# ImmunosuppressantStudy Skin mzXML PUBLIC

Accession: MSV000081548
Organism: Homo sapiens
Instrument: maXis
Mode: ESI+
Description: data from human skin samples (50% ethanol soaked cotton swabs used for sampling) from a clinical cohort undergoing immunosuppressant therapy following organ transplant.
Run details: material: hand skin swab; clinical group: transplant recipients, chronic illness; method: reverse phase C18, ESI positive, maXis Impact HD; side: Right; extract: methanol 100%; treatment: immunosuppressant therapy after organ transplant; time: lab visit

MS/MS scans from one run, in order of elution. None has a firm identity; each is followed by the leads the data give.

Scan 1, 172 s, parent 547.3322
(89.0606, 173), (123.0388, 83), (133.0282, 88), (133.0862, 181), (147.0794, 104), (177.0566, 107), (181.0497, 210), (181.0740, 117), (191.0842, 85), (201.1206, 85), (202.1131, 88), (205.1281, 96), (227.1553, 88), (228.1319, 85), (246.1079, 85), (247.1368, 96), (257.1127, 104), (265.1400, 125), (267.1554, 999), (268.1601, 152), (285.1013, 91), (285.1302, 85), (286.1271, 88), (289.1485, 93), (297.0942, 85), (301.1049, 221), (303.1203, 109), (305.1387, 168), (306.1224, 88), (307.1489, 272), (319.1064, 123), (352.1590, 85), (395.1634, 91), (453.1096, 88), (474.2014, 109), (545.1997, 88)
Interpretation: Composition C24H51O13+; not identified further. This scan alone may not settle the call. Some main peaks are unassigned, so the spectrum may be mixed.

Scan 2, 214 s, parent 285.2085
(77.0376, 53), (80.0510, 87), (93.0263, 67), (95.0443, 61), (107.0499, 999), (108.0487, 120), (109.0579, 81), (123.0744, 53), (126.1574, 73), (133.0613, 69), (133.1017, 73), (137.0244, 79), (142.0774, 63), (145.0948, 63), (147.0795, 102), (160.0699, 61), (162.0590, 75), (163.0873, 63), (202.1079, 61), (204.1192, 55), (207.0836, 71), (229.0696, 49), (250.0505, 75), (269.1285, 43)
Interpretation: Formula: undetermined. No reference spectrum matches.

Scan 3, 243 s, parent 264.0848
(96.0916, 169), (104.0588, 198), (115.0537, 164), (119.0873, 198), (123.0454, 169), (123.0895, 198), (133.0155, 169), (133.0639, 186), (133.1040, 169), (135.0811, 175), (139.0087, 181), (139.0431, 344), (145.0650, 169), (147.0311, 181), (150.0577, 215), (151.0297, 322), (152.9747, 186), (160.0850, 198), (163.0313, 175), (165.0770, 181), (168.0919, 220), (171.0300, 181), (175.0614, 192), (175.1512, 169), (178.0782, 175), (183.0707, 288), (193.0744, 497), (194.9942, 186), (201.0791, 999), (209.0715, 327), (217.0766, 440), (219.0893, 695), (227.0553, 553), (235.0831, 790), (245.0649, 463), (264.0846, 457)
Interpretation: Low-mass fragments fit 135.0811 C9H11O+, 115.0537 C9H7+. Formula: undetermined. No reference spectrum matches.

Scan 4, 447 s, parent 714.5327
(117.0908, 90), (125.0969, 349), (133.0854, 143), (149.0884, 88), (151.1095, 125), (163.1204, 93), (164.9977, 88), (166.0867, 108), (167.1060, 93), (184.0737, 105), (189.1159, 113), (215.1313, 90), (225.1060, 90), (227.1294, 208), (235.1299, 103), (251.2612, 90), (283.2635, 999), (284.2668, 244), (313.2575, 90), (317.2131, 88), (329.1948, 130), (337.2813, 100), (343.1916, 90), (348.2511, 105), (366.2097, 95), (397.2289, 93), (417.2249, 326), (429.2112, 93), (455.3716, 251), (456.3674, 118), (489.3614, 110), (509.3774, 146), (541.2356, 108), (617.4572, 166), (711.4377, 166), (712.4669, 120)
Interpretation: Composition C36H76NO12+; not identified further. Class: Fatty Acyls. This scan alone may not settle the call. (p = 0.92).
Assigned peaks: 117.0908 C6H13O2+ | 125.0969 C8H13O+ | 133.0854 C6H13O3+ | 166.0867 C9H12NO2+ | 167.1060 C10H15O2+ | 184.0737 C9H12O4+• | 189.1159 C12H15NO+• | 227.1294 C15H17NO+• | 283.2635 C18H35O2+ | 317.2131 C20H29O3+ | 329.1948 C17H29O6+ | 343.1916 C21H27O4+

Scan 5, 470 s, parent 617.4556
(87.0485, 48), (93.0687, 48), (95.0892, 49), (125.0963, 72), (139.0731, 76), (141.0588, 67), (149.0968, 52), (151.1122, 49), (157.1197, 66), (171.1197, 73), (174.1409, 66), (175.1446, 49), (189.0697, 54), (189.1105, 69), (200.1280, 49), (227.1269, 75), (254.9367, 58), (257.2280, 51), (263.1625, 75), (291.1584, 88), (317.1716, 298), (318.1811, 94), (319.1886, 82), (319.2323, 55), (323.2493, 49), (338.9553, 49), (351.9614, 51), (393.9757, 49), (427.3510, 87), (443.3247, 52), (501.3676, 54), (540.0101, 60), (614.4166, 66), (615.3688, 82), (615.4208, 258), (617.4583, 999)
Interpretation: Low-mass fragments fit 151.1122 C10H15O+, 149.0968 C10H13O+. Formula: undetermined. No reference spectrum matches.

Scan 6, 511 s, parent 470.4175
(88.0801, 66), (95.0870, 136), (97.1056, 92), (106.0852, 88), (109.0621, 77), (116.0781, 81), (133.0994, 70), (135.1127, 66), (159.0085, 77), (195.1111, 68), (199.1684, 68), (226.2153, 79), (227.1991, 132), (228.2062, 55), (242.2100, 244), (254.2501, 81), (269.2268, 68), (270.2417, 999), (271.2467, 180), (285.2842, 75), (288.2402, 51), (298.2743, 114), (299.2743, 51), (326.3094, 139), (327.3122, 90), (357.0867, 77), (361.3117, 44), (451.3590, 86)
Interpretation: Low-mass fragments fit 135.1127 C5H15N2O2+. Ranked ion formulas (unconfirmed): C28H56NO4+ (score 0.20, explains 38%). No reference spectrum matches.

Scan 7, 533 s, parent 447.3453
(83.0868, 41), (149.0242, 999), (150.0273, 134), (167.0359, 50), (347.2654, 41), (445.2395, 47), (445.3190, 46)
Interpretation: Ion C28H47O4+, likely [M+H]+ of C28H46O4; structure open. Class: Benzene and substituted derivatives. (p = 0.81).
Assigned peaks: 149.0242 C8H5O3+

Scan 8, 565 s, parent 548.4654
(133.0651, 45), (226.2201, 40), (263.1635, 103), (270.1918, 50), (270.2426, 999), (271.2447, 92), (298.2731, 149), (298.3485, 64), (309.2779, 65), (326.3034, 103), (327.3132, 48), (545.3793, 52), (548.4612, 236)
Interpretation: Ranked ion formulas (unconfirmed): C34H62NO4+ (score 0.54, explains 55%). If C34H62NO4+: fragment formulas: 326.3034 C20H40NO2+, 309.2779 C20H37O2+, 298.3485 C20H44N+, 298.2731 C18H36NO2+, 270.2426 C16H32NO2+, 263.1635 C16H23O3+, 133.0651 C9H9O+. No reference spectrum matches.
